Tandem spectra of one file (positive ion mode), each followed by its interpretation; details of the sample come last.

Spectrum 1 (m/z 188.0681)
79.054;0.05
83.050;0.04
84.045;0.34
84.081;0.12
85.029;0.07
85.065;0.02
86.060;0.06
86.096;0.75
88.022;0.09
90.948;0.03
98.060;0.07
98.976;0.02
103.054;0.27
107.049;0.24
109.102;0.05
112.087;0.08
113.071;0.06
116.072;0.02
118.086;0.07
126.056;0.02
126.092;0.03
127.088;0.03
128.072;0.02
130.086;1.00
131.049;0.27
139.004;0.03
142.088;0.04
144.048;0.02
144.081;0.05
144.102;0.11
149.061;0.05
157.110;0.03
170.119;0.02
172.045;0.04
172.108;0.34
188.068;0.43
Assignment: The ion is C9H11NNaO2+. Another ion of the same compound would help confirm this. Much of the strong signal is not assigned to this ion. Observed at 0.5 min.

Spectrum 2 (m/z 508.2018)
103.054;0.02
120.081;1.00 C8H10N+
121.084;0.10
131.049;0.03
149.060;0.03
166.086;0.91 C9H12NO2+
167.090;0.10
508.199;0.06 C21H34NO13+ (precursor)
Assignment: Best ion formula, uncertain: C21H34NO13+. Another ion of the same compound would help confirm this. (p = 0.70). Observed at 0.5 min.

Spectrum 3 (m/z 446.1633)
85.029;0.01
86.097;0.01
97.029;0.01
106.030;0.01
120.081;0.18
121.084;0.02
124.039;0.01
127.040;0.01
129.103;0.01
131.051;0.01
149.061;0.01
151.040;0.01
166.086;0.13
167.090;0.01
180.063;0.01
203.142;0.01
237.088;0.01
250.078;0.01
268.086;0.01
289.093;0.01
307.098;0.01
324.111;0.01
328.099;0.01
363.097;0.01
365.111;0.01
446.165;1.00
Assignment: Fragments with one fitting formula: 124.039 C6H6NO2+, 120.081 C8H10N+. Often a marker: 120.081 (phenylalanine immonium); isomers are possible. No formula scored well. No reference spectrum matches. Observed at 0.5 min.

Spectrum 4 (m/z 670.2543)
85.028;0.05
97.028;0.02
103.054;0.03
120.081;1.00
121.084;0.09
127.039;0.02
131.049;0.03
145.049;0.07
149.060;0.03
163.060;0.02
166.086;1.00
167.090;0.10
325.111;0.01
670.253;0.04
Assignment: Fragments with one fitting formula: 120.081 C8H10N+, 85.028 C4H5O2+. Often a marker: 120.081 (phenylalanine immonium); isomers are possible. No formula scored well. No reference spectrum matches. Observed at 0.5 min.

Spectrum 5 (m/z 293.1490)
84.081;1.00 C5H10N+
85.084;0.06
120.081;0.12 C8H10N+ loss of C7H11NO4
148.060;0.02
293.149;0.20 C15H21N2O4+ (precursor)
Assignment: Best ion formula, uncertain: C15H21N2O4+. (p = 0.52). Observed at 0.6 min.

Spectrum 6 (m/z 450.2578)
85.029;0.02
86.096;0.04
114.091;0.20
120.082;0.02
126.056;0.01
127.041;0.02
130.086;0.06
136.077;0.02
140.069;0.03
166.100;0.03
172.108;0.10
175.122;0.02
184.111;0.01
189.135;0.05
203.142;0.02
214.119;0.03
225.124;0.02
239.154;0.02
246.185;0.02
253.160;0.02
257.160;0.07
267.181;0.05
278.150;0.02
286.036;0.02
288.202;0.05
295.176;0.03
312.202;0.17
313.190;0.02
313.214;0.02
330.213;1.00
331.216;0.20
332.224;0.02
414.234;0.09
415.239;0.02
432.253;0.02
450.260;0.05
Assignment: Fragments with one fitting formula: 172.108 C7H14N3O2+, 130.086 C6H12NO2+, 114.091 C6H12NO+. No formula scored well. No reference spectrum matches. Observed at 0.6 min.

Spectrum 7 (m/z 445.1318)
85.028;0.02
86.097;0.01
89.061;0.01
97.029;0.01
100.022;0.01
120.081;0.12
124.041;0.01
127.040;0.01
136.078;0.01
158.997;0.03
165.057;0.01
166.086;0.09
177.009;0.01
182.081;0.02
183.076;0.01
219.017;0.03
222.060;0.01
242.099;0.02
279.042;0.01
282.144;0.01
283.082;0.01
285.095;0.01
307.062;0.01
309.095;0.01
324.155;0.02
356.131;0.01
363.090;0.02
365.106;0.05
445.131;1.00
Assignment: Fragments with one fitting formula: 120.081 C8H10N+, 97.029 C5H5O2+, 89.061 C4H9O2+, 86.097 C5H12N+, 85.028 C4H5O2+. Often a marker: 120.081 (phenylalanine immonium); isomers are possible. No formula scored well. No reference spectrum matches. Observed at 0.6 min.

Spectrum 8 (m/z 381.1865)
85.029;0.16 C4H5O2+
86.097;0.55 C5H12N+
90.055;0.21 C3H8NO2+
102.056;0.06
110.071;0.16
114.091;1.00 C6H12NO+
115.095;0.07
116.071;0.06 C5H10NO2+
120.066;0.14 C4H10NO3+
128.107;0.92 C7H14NO+
129.110;0.08
136.076;0.06 C8H10NO+
147.076;0.07 C5H11N2O3+
148.060;0.06 C5H10NO4+
162.076;0.09 C6H12NO4+
170.092;0.35
175.087;0.12 C10H11N2O+
184.097;0.09 C9H14NO3+ loss of C6H15NO6
201.123;0.07 C9H17N2O3+ loss of C6H12O6
202.107;0.16 C9H16NO4+ loss of C6H13NO5
215.139;0.18 C10H19N2O3+ loss of C5H10O6
216.126;0.06
219.134;0.33 C9H19N2O4+ loss of C6H10O5
220.118;0.42 C9H18NO5+ loss of C6H11NO4
220.137;0.06
221.093;0.09
243.134;0.15 C11H19N2O4+ loss of C4H10O5
261.144;0.84 C11H21N2O5+ loss of C4H8O4
262.147;0.13
263.103;0.08 C13H15N2O4+ loss of C2H14O5
282.142;0.07
297.144;0.36 C14H21N2O5+ loss of CH8O4
298.147;0.06
339.164;0.34 C14H27O9+ loss of CH2N2
345.165;0.07 C15H25N2O7+ loss of 2 H2O
381.186;0.08 C15H29N2O9+ (precursor)
Assignment: C15H29N2O9+; most likely C15H28N2O9 as [M+H]+. No structure assigned. (p = 0.89). Observed at 0.6 min.

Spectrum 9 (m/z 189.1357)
75.056;0.09 C2H7N2O+ loss of C5H10N2O
84.044;0.04 C4H6NO+ loss of C3H11N3O
84.081;0.03
85.028;0.03
86.097;0.80 C5H12N+ loss of C2H5N3O2
87.100;0.04
97.028;0.02
98.060;0.04
98.975;0.02
103.054;0.06
105.963;0.07
107.049;0.04
112.087;0.12 C5H10N3+ loss of C2H7NO2
116.966;0.07
116.986;0.02
120.081;0.08
121.966;0.02
128.023;0.02
130.086;1.00 C6H12NO2+ loss of CH5N3
131.049;0.05
131.090;0.07
132.102;0.27 C6H14NO2+ loss of CH3N3
133.105;0.02
139.982;0.07
143.118;0.36
144.103;0.03
144.122;0.05
149.953;0.02
155.082;0.02
157.109;0.03
158.997;0.02
167.977;0.13
172.108;0.31 C7H14N3O2+ loss of NH3
173.092;0.02
173.111;0.02
189.135;0.88 C7H17N4O2+ (precursor)
Assignment: C7H17N4O2+; most likely C7H16N4O2 as [M+H]+. No structure assigned. (p = 0.87). Observed at 0.6 min.

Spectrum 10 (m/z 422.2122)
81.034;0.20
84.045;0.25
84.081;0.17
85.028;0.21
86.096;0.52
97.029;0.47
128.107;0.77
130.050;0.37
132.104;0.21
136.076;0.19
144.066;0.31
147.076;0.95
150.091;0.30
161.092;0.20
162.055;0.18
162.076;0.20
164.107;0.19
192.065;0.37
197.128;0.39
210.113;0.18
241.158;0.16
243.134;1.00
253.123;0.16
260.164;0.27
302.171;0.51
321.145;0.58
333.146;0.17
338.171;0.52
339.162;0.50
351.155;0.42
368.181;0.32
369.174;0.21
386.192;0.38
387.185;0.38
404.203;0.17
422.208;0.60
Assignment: Mass differences fit H2O to 404.203, 2 H2O to 386.192, 3 H2O to 368.181. Fragments with one fitting formula: 161.092 C6H13N2O3+, 147.076 C5H11N2O3+, 144.066 C6H10NO3+, 130.050 C5H8NO3+, 128.107 C7H14NO+, 97.029 C5H5O2+, 86.096 C5H12N+, 85.028 C4H5O2+, 84.081 C5H10N+, 84.045 C4H6NO+, 81.034 C5H5O+. Often a marker: 86.096 (leucine or isoleucine immonium), 84.081 (lysine or pipecolate immonium), 84.045 (glutamate or glutamine fragment); isomers are possible. Formula candidates: C17H32N3O9+, score 0.21. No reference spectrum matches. Observed at 0.6 min.

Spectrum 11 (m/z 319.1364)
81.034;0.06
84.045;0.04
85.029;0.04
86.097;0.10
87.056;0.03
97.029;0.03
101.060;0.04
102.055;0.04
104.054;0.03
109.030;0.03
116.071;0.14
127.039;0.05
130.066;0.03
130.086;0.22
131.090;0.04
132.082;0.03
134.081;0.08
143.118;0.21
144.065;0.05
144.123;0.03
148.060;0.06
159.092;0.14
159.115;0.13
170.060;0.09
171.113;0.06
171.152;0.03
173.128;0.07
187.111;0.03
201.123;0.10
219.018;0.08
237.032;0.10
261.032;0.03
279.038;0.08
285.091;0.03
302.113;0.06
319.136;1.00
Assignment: Fragments with one fitting formula: 159.092 C10H11N2+, 144.065 C6H10NO3+, 134.081 C5H12NO3+, 130.086 C6H12NO2+, 130.066 C9H8N+, 127.039 C6H7O3+, 116.071 C5H10NO2+, 102.055 C4H8NO2+, 101.060 C5H9O2+, 87.056 C3H7N2O+, 86.097 C5H12N+, 85.029 C4H5O2+, 84.045 C4H6NO+, 81.034 C5H5O+. Often a marker: 159.092 (tryptophan immonium), 130.066 (indole methylene), 86.097 (leucine or isoleucine immonium); isomers are possible. No formula scored well. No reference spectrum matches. Observed at 0.6 min.

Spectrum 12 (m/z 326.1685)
85.028;0.07 C4H5O2+
86.033;0.01
86.096;0.06 C5H12N+
97.028;0.02 C5H5O2+
98.060;0.02 C5H8NO+
103.076;0.01
110.072;0.01
116.071;0.07 C5H10NO2+
120.081;0.02 C8H10N+
126.057;0.01
127.039;0.02 C6H7O3+ loss of C7H18N3NaO2
132.081;0.02 C9H10N+ loss of C4H15N2NaO5
136.076;0.02 C8H10NO+ loss of C5H15N2NaO4
137.079;0.01
144.067;0.01
145.050;0.03 C6H9O4+ loss of C7H16N3NaO
145.071;0.01
147.044;0.03 C9H7O2+ loss of C4H18N3NaO3
161.094;0.01 C9H14NaO+ loss of C4H11N3O4
162.097;0.01
165.057;0.01
166.087;0.02 C9H12NO2+ loss of C4H13N2NaO3
183.149;0.14 C10H19N2O+ loss of C3H6NNaO4
184.152;0.02
211.144;0.14 C11H19N2O2+ loss of C2H6NNaO3
212.147;0.02
213.095;0.01
213.123;0.33 C10H17N2O3+ loss of C3H8NNaO2
214.127;0.05
264.127;0.03
282.142;0.06 C11H21N3NaO4+ loss of C2H4O
292.118;0.04
308.157;0.07 C13H23N3NaO4+ loss of H2O
309.161;0.02
310.128;0.06
326.168;1.00 C13H25N3NaO5+ (precursor)
Assignment: C13H25N3NaO5+; most likely C13H25N3O5 as [M+Na]+. No structure assigned. Another ion of the same compound would help confirm this. (p = 0.81). Observed at 0.6 min.

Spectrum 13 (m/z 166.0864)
84.960;0.14
95.049;0.02
102.970;0.03
103.054;0.04 C8H7+ loss of CH5NO2
107.049;0.02
110.060;0.02
120.081;1.00 C8H10N+ phenylalanine immonium
120.981;0.01
121.084;0.11
123.044;0.01
131.049;0.03
166.086;0.03 C9H12NO2+ (precursor)
Assignment: [M+H]+ of C9H11NO2, probably Phenylalanine, NC(Cc1ccccc1)C(=O)O. (p = 0.83). Observed at 0.6 min.
Candidates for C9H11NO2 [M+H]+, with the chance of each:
- 0.83 Phenylalanine, NC(Cc1ccccc1)C(=O)O
- 0.17 not listed

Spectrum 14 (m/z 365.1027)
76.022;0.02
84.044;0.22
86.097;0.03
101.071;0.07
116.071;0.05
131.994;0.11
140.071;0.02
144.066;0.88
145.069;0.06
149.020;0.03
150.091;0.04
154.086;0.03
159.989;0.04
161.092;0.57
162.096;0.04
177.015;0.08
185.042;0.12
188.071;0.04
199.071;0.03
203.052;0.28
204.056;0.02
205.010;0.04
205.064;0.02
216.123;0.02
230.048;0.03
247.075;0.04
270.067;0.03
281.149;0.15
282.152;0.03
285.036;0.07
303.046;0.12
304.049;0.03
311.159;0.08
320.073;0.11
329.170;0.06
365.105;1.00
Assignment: Fragments with one fitting formula: 161.092 C6H13N2O3+, 144.066 C6H10NO3+, 116.071 C5H10NO2+, 101.071 C4H9N2O+, 84.044 C4H6NO+. Often a marker: 84.044 (glutamate or glutamine fragment); isomers are possible. No formula scored well. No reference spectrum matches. Observed at 0.6 min.

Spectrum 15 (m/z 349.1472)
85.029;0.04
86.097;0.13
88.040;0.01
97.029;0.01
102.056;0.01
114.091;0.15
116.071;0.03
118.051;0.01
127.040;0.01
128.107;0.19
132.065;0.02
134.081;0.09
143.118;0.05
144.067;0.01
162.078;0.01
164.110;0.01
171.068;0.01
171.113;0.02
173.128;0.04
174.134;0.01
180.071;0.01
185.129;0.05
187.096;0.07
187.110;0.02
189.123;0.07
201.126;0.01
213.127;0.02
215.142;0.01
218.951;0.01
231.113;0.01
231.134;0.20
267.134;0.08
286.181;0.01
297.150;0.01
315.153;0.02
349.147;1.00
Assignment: Fragments with one fitting formula: 134.081 C5H12NO3+, 132.065 C5H10NO3+, 128.107 C7H14NO+, 116.071 C5H10NO2+, 114.091 C6H12NO+, 88.040 C3H6NO2+, 86.097 C5H12N+, 85.029 C4H5O2+. Often a marker: 86.097 (leucine or isoleucine immonium); isomers are possible. No formula scored well. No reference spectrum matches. Observed at 0.6 min.

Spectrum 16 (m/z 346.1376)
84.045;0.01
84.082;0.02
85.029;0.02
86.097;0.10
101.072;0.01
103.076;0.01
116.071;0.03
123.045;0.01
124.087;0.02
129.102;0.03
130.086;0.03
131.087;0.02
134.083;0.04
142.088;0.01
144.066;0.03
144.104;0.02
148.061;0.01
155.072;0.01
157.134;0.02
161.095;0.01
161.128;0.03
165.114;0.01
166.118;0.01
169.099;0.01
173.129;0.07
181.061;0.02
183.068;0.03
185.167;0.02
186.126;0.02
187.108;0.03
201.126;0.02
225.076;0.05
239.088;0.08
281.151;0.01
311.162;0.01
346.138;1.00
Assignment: Fragments with one fitting formula: 157.134 C8H17N2O+, 144.066 C6H10NO3+, 130.086 C6H12NO2+, 124.087 C6H10N3+, 116.071 C5H10NO2+, 103.076 C5H11O2+, 101.072 C4H9N2O+, 86.097 C5H12N+, 84.082 C5H10N+, 84.045 C4H6NO+. Often a marker: 86.097 (leucine or isoleucine immonium), 84.082 (lysine or pipecolate immonium); isomers are possible. No formula scored well. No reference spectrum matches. Observed at 0.6 min.

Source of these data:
Sample origin: Zea mays with Bacillus subtilis
Mass spectrometer: Q-Exactive
Preparation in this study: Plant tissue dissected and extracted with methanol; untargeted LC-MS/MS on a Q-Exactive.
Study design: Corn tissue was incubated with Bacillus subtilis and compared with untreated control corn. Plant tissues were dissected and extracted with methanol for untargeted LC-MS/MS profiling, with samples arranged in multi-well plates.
Extract: methanol
Treatment: Bacillus subtilis inoculation
Material: corn plant tissue
Title: Corn-Bacillus Interaction V
